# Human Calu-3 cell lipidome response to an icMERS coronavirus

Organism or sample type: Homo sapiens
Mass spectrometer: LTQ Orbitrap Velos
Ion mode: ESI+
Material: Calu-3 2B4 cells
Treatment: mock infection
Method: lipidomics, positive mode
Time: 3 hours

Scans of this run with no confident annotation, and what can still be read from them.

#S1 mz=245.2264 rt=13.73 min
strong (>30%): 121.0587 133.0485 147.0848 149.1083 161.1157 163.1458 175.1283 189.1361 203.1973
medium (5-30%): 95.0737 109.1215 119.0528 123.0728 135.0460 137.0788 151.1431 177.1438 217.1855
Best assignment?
The ion is C18H29+. This scan alone may not settle the call. Much of the strong signal is not assigned to this ion.

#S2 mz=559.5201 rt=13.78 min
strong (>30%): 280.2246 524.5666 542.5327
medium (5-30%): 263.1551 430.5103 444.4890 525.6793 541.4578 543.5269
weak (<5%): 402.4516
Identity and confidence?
Best ion formula, uncertain: C36H67N2O2+. This scan alone may not settle the call. Much of the strong signal is not assigned to this ion.

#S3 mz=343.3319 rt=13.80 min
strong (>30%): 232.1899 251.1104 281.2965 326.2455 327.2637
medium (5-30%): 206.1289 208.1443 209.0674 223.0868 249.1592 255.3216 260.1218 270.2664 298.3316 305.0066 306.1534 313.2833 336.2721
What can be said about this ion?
Best ion formula, uncertain: C20H43N2O2+. This scan alone may not settle the call. Much of the strong signal is not assigned to this ion.

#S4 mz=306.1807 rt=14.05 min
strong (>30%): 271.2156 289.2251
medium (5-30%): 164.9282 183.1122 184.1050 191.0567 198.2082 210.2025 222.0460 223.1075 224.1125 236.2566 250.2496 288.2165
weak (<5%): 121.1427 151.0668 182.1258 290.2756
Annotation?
Best ion formula, uncertain: C16H24N3O3+. This scan alone may not settle the call.

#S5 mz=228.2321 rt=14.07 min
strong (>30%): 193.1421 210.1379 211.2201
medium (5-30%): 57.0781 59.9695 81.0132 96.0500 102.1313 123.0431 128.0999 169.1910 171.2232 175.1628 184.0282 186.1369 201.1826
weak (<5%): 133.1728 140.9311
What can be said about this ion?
Best ion formula, uncertain: C14H30NO+. Much of the strong signal is not assigned to this ion.

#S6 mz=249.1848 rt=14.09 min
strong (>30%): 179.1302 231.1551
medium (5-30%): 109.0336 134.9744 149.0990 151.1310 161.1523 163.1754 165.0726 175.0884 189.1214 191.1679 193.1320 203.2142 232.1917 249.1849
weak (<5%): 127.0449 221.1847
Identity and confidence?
The ion is C16H25O2+. This scan alone may not settle the call. Much of the strong signal is not assigned to this ion.

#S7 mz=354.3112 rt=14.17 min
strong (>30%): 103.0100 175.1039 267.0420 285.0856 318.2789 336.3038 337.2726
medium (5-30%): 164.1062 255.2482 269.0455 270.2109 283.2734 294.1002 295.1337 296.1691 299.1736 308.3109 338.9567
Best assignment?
Likely siloxane background ion. This scan alone may not settle the call. Confidence 0.93.

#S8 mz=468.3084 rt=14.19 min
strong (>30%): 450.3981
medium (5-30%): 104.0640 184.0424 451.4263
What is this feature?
Best ion formula, uncertain: C22H47NO7P+. This scan alone may not settle the call. Much of the strong signal is not assigned to this ion.

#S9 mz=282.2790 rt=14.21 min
strong (>30%): 247.2426 [C18H31+] 265.2531 [C18H33O+] 282.2795 [precursor]
medium (5-30%): 95.0853 [C7H11+] 97.1010 [C7H13+] 100.0756 [C5H10NO+] 109.1011 [C8H13+] 111.0804 [C7H11O+] 111.1168 [C8H15+] 114.0913 [C6H12NO+] 121.1012 [C9H13+] 125.0963 [C8H13O+] 128.1071 [C7H14NO+] 135.1170 [C10H15+] 142.1228 [C8H16NO+] 149.1326 [C11H17+] 163.1481 177.1640
Identity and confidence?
A weak lead: FA 18:1 amide, C18H35NO, [M+H]+. Confidence 0.61.

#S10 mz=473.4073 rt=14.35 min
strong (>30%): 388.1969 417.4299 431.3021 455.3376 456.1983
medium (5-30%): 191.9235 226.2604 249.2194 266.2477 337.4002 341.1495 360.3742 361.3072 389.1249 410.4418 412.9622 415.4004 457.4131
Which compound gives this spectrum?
Best ion formula, uncertain: C28H54N2NaO2+. Another ion of the same compound would help confirm this. Much of the strong signal is not assigned to this ion.

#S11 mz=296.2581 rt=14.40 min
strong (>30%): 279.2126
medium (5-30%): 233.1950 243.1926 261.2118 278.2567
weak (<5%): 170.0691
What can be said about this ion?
The ion is C18H34NO2+. This scan alone may not settle the call. Much of the strong signal is not assigned to this ion.

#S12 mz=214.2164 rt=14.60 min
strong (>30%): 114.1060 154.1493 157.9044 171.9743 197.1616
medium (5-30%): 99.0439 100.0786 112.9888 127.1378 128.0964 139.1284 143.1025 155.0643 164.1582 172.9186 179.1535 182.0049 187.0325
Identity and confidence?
No confident formula. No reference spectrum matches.

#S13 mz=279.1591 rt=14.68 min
strong (>30%): 95.0852 [C7H11+] 109.1011 [C8H13+] 127.1118 [C8H15O+] 135.1169 [C10H15+] 167.1433 [C11H19O+] 243.2105 261.2215 262.2245
medium (5-30%): 119.0856 [C9H11+] 121.1011 [C9H13+] 123.1169 [C9H15+] 137.0963 [C9H13O+] 137.1324 [C10H17+] 149.0233 [C8H5O3+] 149.1323 [C11H17+] 151.1477 [C11H19+] 233.2267 244.2147
What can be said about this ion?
Likely formula C16H22O4 ([M+H]+, ion C16H23O4+). Confidence 0.97.
Structure candidates for C16H22O4 [M+H]+, most likely first: Dibutyl phthalate, CCCCOC(=O)c1ccccc1C(=O)OCCCC, p=0.08; Diisobutyl phthalate, CC(C)COC(=O)c1ccccc1C(=O)OCC(C)C, p=0.04; something else, p=0.88

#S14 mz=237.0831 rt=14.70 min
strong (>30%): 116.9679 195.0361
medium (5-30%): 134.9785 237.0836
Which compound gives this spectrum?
Probably not a sample metabolite as such: calcium adduct ion, CaC8H21O3S+. Confidence 0.93.

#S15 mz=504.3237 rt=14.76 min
strong (>30%): 375.1721 [C21H28O4P+] 431.2348 [C25H36O4P+]
medium (5-30%): 128.9534 319.1090 [C17H20O4P+] 448.1720 487.2977 [C29H44O4P+]
weak (<5%): 411.1059
Which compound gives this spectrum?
Best ion formula, uncertain: C29H47NO4P+. Confidence 0.59.
Structure candidates for C29H43O4P [M+NH4]+, most likely first: CC(C)(C)c1cc2c(c(C(C)(C)C)c1)OP(=O)(O)Oc1c(cc(C(C)(C)C)cc1C(C)(C)C)C2, p=0.47; something else, p=0.53

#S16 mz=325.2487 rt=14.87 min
strong (>30%): 95.0852 [C7H11+] 114.0913 [C6H12NO+] 128.1071 [C7H14NO+] 135.1168 [C10H15+] 149.1325 [C11H17+] 262.2165 [C17H28NO+] 289.2530 290.2114 [C18H28NO2+] 307.2632
medium (5-30%): 91.0540 [C7H7+] 100.0757 [C5H10NO+] 109.1008 [C8H13+] 121.1011 [C9H13+] 123.1168 [C9H15+] 196.1336 [C11H18NO2+] 247.1125 277.2160 307.1488
Annotation?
Best ion formula, uncertain: C18H33N2O3+. This scan alone may not settle the call. Confidence 0.78.

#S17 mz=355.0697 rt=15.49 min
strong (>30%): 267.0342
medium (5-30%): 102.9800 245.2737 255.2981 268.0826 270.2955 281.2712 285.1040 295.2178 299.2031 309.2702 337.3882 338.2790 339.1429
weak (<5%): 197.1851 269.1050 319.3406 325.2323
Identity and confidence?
Likely siloxane background ion. This scan alone may not settle the call. Confidence 0.93.

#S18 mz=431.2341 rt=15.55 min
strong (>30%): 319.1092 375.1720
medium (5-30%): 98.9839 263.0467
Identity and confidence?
Losses from the precursor: C4H8 to 375.1720. Candidate ion formulas, none certain: C25H36O4P+, score 0.36. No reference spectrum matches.

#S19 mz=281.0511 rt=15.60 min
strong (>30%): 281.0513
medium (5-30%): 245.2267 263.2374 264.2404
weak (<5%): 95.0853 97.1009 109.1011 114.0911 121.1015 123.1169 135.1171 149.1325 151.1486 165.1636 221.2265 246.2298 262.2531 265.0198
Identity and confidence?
Fragments with one fitting formula: 114.0911 C6H12NO+. No confident formula. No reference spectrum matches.

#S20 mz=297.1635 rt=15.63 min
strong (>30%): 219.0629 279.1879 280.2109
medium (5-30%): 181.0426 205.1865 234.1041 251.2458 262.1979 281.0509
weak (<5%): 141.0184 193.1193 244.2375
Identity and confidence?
The ion is C23H21+. This scan alone may not settle the call. Much of the strong signal is not assigned to this ion.

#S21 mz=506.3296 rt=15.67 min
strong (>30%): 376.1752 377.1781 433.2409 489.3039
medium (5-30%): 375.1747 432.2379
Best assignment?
Losses from the precursor: NH3 to 489.3039. Candidate ion formulas, none certain: C23H49NNaO9+, score 0.51. The first would be C23H49NO9 as [M+Na]+. Under C23H49NNaO9+: fragment formulas: 489.3039 C23H46NaO9+, 433.2409 C19H38NaO9+, 377.1781 C15H30NaO9+. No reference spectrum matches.

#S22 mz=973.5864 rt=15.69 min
strong (>30%): 375.1469 431.2316 [C18H41O7P2+] 487.3203
medium (5-30%): 262.9681 319.0671 486.6702
What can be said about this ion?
Best ion formula, uncertain: C58H87O8P2+. This scan alone may not settle the call. Confidence 0.82.
Structure candidates for C29H43O4P [2M+H]+, most likely first: CC(C)(C)c1cc2c(c(C(C)(C)C)c1)OP(=O)(O)Oc1c(cc(C(C)(C)C)cc1C(C)(C)C)C2, p=0.30; something else, p=0.70

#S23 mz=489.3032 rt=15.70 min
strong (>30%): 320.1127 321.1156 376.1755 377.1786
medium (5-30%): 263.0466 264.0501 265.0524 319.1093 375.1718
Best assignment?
Best ion formula, uncertain: C29H44O4P+. The selected precursor is its M+2 isotope peak.

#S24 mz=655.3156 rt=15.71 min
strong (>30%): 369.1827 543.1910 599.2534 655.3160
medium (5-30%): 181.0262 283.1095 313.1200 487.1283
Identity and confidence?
Losses from the precursor: C4H8 to 599.2534. Candidate ion formulas, none certain: C40H44N2NaO5+, score 0.19. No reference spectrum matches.

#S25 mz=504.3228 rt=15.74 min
strong (>30%): 375.1720 [C21H28O4P+] 431.2344 [C25H36O4P+]
medium (5-30%): 319.1091 [C17H20O4P+] 487.2970 [C29H44O4P+]
Which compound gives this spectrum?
Best ion formula, uncertain: C29H47NO4P+. Confidence 0.59.
Structure candidates for C29H43O4P [M+NH4]+, most likely first: CC(C)(C)c1cc2c(c(C(C)(C)C)c1)OP(=O)(O)Oc1c(cc(C(C)(C)C)cc1C(C)(C)C)C2, p=0.47; something else, p=0.53
